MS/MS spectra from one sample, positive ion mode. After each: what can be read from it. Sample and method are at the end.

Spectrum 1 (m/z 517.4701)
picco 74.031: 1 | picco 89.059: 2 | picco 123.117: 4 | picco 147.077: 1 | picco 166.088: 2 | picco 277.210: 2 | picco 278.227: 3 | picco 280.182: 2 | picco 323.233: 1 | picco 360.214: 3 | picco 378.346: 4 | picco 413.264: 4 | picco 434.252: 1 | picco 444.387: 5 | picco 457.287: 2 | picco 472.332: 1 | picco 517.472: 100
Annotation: Fragments with one fitting formula: 123.117 C9H15+, 89.059 C4H9O2+. Often a marker: 89.059 (polyethylene glycol unit); isomers are possible. Formula: undetermined. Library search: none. RT 4.3 min.

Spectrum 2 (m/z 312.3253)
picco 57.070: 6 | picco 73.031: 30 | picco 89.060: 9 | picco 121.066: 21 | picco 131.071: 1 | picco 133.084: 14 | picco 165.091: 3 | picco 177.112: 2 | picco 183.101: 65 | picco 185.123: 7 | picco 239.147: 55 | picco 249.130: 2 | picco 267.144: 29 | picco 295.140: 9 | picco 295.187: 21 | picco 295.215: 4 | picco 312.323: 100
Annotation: Fragments with one fitting formula: 89.060 C4H9O2+, 57.070 C4H9+. Formula: undetermined. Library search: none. RT 4.4 min.

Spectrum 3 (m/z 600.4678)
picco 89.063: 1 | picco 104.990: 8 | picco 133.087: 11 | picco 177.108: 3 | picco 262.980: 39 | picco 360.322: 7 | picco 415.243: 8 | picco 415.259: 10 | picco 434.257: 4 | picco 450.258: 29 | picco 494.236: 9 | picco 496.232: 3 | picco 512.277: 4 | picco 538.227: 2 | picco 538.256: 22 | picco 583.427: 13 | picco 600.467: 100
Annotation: Tentative composition C30H66NO10+. RT 4.5 min.

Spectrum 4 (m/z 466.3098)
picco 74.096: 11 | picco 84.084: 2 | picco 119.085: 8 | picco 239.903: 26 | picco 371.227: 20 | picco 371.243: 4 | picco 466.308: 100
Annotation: Fragments with one fitting formula: 119.085 C9H11+, 74.096 C4H12N+. Formula: undetermined. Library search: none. RT 4.6 min.

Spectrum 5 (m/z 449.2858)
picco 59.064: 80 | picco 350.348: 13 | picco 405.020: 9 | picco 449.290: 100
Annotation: Tentative composition C24H42NaO6+. Another ion of the same compound would help confirm this. RT 4.7 min.

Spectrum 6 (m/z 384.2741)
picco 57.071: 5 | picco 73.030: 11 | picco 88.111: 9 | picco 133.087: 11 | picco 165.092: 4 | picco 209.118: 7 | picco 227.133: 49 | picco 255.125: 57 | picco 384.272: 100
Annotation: Fragments with one fitting formula: 165.092 C10H13O2+, 133.087 C6H13O3+. Often a marker: 133.087 (polyethylene glycol unit); isomers are possible. Formula: undetermined. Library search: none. RT 4.8 min.

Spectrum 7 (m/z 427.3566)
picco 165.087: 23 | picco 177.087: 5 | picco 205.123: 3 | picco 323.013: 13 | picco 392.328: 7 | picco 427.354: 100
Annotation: Tentative composition C29H47O2+. RT 4.9 min.

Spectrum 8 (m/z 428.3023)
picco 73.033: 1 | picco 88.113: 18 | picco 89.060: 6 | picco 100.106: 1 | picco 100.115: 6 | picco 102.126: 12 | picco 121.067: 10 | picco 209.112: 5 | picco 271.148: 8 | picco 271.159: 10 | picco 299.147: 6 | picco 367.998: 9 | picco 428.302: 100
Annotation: Fragments with one fitting formula: 89.060 C4H9O2+, 88.113 C5H14N+. Often a marker: 89.060 (polyethylene glycol unit); isomers are possible. Formula: undetermined. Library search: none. RT 4.9 min.

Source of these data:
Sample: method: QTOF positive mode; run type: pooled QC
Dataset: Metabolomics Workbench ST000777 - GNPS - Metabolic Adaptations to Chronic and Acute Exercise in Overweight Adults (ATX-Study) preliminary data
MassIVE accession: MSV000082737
